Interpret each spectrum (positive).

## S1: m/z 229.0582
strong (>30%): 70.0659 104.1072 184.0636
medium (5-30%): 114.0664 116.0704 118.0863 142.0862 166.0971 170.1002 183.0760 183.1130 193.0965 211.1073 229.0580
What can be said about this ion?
Best ion formula, uncertain: C7H14KN2O4+. Another ion of the same compound would help confirm this. RT = 0.3 min

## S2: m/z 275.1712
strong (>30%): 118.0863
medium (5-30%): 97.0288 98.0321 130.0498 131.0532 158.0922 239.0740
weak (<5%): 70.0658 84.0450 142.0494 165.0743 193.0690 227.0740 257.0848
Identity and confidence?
By mass alone: 130.0498 C5H8NO3+, 118.0863 C5H12NO2+. RT = 0.3 min

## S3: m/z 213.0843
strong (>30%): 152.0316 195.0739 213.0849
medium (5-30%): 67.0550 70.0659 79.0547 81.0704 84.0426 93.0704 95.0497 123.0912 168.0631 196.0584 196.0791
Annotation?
Tentatively n5-(2-hydroxyethyl)-l-glutamine, NC(CCC(=O)NCCO)C(=O)O (C7H14N2O4, [M+Na]+). Another ion of the same compound would help confirm this. RT = 0.3 min.
Peaks: 67.0550: C5H7+; 70.0659: C4H8N+; 79.0547: C6H7+; 81.0704: C6H9+; 84.0426: C2H7NNaO+; 93.0704: C7H9+; 95.0497: C6H7O+; 152.0316: C5H7NNaO3+ (loss of C2H7NO); 168.0631: C6H11NNaO3+ (loss of CH3NO); 195.0739: C7H12N2NaO3+ (loss of H2O); 196.0584: C7H11NNaO4+ (loss of NH3); 213.0849: precursor

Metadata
Organism or sample type: Solanum tuberosum
Instrument: Orbitrap
Study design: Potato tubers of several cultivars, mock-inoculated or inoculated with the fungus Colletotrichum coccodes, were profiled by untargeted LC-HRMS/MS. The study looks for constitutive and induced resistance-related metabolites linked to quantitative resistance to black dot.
Extract: methanol with 1% acetic acid
Material: tuber skin (periderm)
